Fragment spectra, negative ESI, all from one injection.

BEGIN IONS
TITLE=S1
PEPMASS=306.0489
74.025 36 C2H4NO2-
80.965 48
99.056 19 C4H7N2O-
100.004 12 C3H2NO3-
113.036 19 C4H5N2O2-
125.036 16 C5H5N2O2-
127.051 12 C5H7N2O2-
128.035 65 C5H6NO3-
137.072 12 C7H9N2O-
143.046 100 C5H7N2O3-
149.036 13 C7H5N2O2-
153.067 22 C7H9N2O2-
155.083 19 C7H11N2O2-
160.007 43
165.067 32 C8H9N2O2-
179.046 25 C8H7N2O3-
180.078 34 C8H10N3O2-
181.062 16 C8H9N2O3-
202.079 51
203.086 23
209.057 16 C9H9N2O4- loss of H4NO3P
210.089 18 C9H12N3O3- loss of HO4P
224.068 49 C9H10N3O4- loss of H3O3P
225.052 64
226.055 12
253.047 34
254.078 11
272.090 13
END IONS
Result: [M-H]- of C9H14N3O7P; best candidate, uncertain: 2'-deoxycytidine 5'-monophosphate, Nc1ccn(C2CC(O)C(COP(=O)(O)O)O2)c(=O)n1. This scan alone may not settle the call. The spectrum may be mixed. Elutes at 364 s. CE 30.
Possible structures for C9H14N3O7P [M-H]- (probability): 2'-deoxycytidine 5'-monophosphate, Nc1ccn(C2CC(O)C(COP(=O)(O)O)O2)c(=O)n1, p=0.58 | Nc1ccn(C2CC(O)(P(=O)(O)O)C(CO)O2)c(=O)n1, p=0.03 | something else, p=0.39

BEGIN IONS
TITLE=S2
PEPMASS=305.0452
74.025 37 C2H4NO2-
80.965 16 HO3S-
99.056 14 C4H7N2O-
100.004 15 C3H2NO3-
113.035 15 C4H5N2O2-
125.036 14 C5H5N2O2-
127.051 16 C5H7N2O2-
128.035 55 C5H6NO3-
137.073 11 C7H9N2O-
140.072 10 C7H10NO2-
143.046 84 C5H7N2O3-
153.067 14 C7H9N2O2-
155.083 27 C7H11N2O2-
160.007 52 C5H6NO3S-
165.067 44 C8H9N2O2-
179.047 15 C8H7N2O3-
180.078 11
181.062 19 C8H9N2O3-
183.078 14 C8H11N2O3-
202.079 100
203.086 56
209.057 17 C9H9N2O4- loss of CH4O3S
210.089 14
224.068 23
225.052 69 C9H9N2O5- loss of CH4O2S
253.047 49 C10H9N2O6- loss of H4OS
254.079 10
272.089 12
END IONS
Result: Tentative composition C10H13N2O7S-. Elutes at 364 s. CE 30.

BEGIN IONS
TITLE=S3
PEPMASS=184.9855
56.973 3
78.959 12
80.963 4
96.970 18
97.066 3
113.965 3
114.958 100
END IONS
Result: Tentative composition C3H6O7P-. This ion alone may not settle the call. The spectrum may be mixed. Elutes at 364 s. CE 30.

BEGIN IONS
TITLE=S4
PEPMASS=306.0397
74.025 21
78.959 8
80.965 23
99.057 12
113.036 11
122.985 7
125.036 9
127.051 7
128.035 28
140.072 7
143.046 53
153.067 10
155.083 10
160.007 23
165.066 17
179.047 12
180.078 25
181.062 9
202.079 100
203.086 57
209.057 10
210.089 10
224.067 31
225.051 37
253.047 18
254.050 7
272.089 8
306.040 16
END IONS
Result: Fragments with one fitting formula: 153.067 C7H9N2O2-, 143.046 C5H7N2O3-, 140.072 C7H10NO2-, 128.035 C5H6NO3-, 127.051 C5H7N2O2-, 125.036 C5H5N2O2-, 113.036 C4H5N2O2-, 99.057 C4H7N2O-, 74.025 C2H4NO2-. The spectrum may be mixed. Elutes at 365 s. CE 30.

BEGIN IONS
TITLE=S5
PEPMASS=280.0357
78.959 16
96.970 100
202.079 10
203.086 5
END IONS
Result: Likely inorganic or metal-containing ion. Elutes at 365 s. CE 30.

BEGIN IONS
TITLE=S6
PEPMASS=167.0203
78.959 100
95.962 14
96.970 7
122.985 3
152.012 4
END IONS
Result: Likely inorganic or metal-containing ion. The spectrum may be mixed. Elutes at 365 s. CE 30.

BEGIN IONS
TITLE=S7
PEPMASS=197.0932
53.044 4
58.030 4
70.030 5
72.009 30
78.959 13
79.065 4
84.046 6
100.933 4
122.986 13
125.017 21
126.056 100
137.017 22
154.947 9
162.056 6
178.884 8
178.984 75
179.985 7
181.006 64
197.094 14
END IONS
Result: Fragments with one fitting formula: 126.056 C6H8NO2-, 84.046 C4H6NO-, 72.009 C2H2NO2-. The spectrum may be mixed. Elutes at 365 s. CE 30.

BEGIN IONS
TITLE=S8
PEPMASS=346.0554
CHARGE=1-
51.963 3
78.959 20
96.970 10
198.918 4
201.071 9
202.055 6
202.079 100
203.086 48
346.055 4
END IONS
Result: Tentative composition C10H13N5O7P-. Much of the strong signal is not assigned to this ion. Elutes at 366 s. CE 30.

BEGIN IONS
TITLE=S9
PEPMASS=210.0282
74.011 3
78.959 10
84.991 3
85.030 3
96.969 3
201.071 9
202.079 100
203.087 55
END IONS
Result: The ion is C4H9N3O5P-. Much of the strong signal is not assigned to this ion. The spectrum may be mixed. Elutes at 366 s. CE 30.

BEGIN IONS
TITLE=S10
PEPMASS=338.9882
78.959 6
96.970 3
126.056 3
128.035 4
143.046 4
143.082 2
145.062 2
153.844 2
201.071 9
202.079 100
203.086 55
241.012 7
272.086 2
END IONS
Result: Tentative composition C6H13O12P2-. Much of the strong signal is not assigned to this ion. The spectrum may be mixed. Elutes at 367 s. CE 30.

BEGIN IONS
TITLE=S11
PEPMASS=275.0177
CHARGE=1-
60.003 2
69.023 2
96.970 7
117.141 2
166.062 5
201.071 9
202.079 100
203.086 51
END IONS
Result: The ion is C6H12O10P-. Much of the strong signal is not assigned to this ion. Elutes at 367 s. CE 30.

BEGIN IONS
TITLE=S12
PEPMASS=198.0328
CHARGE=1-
51.977 4
72.009 55 C2H2NO2-
78.959 100 CClO2-
96.970 7
116.051 7 C8H6N- loss of CH3ClO2
117.009 4
118.066 6 C8H8N- loss of CHClO2
125.017 34 C7H6Cl- loss of C2H3NO2
126.056 65 C6H8NO2- loss of C3HCl
127.060 7
137.017 27 C8H6Cl- loss of CH3NO2
154.947 6
162.056 11 C9H8NO2- loss of HCl
172.834 4
178.984 39
179.985 12
181.006 86 C9H6ClO2- loss of NH3
198.031 25 C9H9ClNO2- (precursor)
END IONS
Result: [M-H]- of C9H10ClNO2; best candidate, uncertain: 2-Chloro-phenylalanine, NC(Cc1ccccc1Cl)C(=O)O. Likely class: Carboxylic acids and derivatives. Elutes at 367 s. CE 30.
Possible structures for C9H10ClNO2 [M-H]- (probability): 2-Chloro-phenylalanine, NC(Cc1ccccc1Cl)C(=O)O, p=0.67 | 3-chloro-phenylalanine, NC(Cc1cccc(Cl)c1)C(=O)O, p=0.04 | Fenclonine, NC(Cc1ccc(Cl)cc1)C(=O)O, p=0.04 | something else, p=0.25

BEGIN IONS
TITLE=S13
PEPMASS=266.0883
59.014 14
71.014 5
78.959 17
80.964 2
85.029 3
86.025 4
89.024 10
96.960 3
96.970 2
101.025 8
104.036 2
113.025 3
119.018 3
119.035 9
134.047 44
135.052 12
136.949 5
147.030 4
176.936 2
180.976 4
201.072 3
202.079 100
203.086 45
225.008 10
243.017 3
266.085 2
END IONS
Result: Fragments with one fitting formula: 134.047 C5H4N5-, 119.035 C4H7O4-, 101.025 C4H5O3-, 89.024 C3H5O3-, 71.014 C3H3O2-, 59.014 C2H3O2-. The spectrum may be mixed. Elutes at 367 s. CE 30.

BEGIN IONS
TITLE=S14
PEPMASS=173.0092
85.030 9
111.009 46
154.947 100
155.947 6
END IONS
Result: The ion is C6H5O6-. This scan alone may not settle the call. Much of the strong signal is not assigned to this ion. Elutes at 367 s. CE 30.

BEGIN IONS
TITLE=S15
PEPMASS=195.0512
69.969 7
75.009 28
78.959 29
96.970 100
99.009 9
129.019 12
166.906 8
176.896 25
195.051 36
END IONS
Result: Tentative composition C6H11O7-. This ion alone may not settle the call. Much of the strong signal is not assigned to this ion. The spectrum may be mixed. Elutes at 367 s. CE 30.

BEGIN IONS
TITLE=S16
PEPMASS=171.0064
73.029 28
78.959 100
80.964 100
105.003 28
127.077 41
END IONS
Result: C3H8O6P-; most likely C3H9O6P as [M-H]-. No structure assigned. The spectrum may be mixed. Elutes at 367 s. CE 30.

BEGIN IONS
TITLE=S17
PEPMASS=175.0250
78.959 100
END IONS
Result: Likely inorganic or metal-containing ion. The spectrum may be mixed. Elutes at 368 s. CE 30.

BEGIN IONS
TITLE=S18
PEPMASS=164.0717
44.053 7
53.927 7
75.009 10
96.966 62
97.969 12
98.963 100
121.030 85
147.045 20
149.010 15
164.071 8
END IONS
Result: The ion is C9H10NO2-. The spectrum may be mixed. Elutes at 368 s. CE 30.

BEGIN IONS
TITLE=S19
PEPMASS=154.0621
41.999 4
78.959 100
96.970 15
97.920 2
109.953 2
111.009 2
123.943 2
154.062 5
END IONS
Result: Tentative composition C6H8N3O2-. Much of the strong signal is not assigned to this ion. The spectrum may be mixed. Elutes at 368 s. CE 30.

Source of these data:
MS platform: Thermo Orbitrap Exploris 120
Run type: pooled QC
Sample metadata: chromatography: HILIC; ACQUITY UPLC BEH Amide (150 x 2.1 mm, 1.7 μm); material: Tumor cells
Dataset: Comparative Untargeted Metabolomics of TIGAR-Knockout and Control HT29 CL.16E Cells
